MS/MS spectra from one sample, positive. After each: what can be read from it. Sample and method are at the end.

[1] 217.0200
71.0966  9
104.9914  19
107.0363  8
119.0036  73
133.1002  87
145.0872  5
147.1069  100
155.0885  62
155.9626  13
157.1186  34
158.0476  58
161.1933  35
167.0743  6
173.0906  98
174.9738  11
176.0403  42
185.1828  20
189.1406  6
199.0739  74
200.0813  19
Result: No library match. Formula: undetermined. Mass differences fit C3H6 to 174.9738. RT = 27.5 min

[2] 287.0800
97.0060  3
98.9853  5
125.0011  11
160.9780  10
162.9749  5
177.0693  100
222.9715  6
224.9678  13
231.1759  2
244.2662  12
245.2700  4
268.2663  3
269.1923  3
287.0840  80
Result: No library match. Tentative formulas, best first: C11H16N2O5P+ 0.29. RT = 26.5 min

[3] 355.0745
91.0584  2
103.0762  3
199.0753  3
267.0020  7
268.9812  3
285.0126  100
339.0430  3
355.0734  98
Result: Reads as siloxane background ion. RT = 26.0 min

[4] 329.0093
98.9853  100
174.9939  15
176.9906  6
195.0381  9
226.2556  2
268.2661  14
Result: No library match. Tentative formulas, best first: C5H15KN4O6PS+ 0.17. RT = 26.2 min

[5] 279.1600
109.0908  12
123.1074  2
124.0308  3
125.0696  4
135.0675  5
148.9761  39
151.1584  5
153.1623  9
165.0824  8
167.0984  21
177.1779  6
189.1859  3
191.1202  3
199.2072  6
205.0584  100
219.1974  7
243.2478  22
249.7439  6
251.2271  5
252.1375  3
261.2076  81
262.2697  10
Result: Composition C16H23O4+; not identified further. A better scan would help confirm this. Much of the strong signal is not assigned to this ion. RT = 29.4 min

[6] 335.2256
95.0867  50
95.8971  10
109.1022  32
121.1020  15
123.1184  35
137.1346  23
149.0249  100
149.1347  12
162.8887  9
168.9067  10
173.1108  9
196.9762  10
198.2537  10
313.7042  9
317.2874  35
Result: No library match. Formula: undetermined. Small ions: 123.1184 C9H15+, 109.1022 C8H13+, 95.0867 C7H11+. RT = 27.6 min

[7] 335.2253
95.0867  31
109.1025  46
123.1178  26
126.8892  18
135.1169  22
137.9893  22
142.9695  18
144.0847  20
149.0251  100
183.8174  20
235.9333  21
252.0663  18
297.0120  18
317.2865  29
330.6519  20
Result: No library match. Tentative formulas, best first: C17H35O4S+ 0.17. Small ions: 123.1178 C9H15+, 109.1025 C8H13+, 95.0867 C7H11+. RT = 29.0 min

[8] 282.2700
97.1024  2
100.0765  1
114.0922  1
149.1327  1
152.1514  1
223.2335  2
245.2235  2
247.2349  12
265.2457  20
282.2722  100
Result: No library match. Formula: undetermined. Mass differences fit NH3 to 265.2457, H2O + NH3 to 247.2349. RT = 27.2 min

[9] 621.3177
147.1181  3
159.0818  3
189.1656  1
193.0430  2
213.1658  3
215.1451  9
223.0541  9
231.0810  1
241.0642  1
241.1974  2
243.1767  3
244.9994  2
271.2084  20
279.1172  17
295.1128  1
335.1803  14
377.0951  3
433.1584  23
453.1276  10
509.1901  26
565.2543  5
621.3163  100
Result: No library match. Formula: undetermined. Small ions: 159.0818 C11H11O+, 147.1181 C11H15+. RT = 26.6 min

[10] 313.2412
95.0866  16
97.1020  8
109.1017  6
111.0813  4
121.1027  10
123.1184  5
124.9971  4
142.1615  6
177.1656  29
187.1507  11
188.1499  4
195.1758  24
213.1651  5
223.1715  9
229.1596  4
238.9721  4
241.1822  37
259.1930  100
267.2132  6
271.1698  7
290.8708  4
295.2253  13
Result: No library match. Formula: undetermined. Small ions: 123.1184 C9H15+, 121.1027 C9H13+, 97.1020 C7H13+, 95.0866 C7H11+. RT = 25.6 min

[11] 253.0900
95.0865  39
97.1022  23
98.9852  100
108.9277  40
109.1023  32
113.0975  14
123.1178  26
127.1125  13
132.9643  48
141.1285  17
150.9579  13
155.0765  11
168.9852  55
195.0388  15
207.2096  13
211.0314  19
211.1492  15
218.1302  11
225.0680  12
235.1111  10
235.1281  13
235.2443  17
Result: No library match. Formula: undetermined. Small ions: 123.1178 C9H15+, 113.0975 C7H13O+, 109.1023 C8H13+, 97.1022 C7H13+, 95.0865 C7H11+. RT = 26.1 min

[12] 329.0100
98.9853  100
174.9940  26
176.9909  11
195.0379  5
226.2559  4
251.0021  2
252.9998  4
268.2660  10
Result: Reads as inorganic or metal-containing ion. A better scan would help confirm this. RT = 25.3 min

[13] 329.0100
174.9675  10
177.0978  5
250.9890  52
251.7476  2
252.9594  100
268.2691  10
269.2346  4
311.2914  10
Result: Reads as inorganic or metal-containing ion. RT = 25.3 min

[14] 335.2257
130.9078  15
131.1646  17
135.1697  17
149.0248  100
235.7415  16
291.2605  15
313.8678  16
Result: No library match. Tentative formulas, best first: C17H35O4S+ 0.09. RT = 25.5 min

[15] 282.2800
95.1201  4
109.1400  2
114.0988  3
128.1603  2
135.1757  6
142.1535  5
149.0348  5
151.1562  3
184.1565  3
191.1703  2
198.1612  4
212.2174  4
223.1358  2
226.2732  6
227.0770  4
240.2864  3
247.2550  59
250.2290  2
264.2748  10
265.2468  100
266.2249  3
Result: Best ion formula, uncertain: C18H36NO+. Much of the strong signal is not assigned to this ion. RT = 25.2 min

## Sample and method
Organism: Mus musculus
Mass spectrometer: LTQ Orbitrap Velos
Preparation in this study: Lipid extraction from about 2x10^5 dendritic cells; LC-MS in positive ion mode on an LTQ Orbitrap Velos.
Sample metadata: material: dendritic cells; method: lipidomics, positive mode, LTQ Orbitrap Velos; time: 8 h; treatment: West Nile virus wild type (WNV-NY)
Study: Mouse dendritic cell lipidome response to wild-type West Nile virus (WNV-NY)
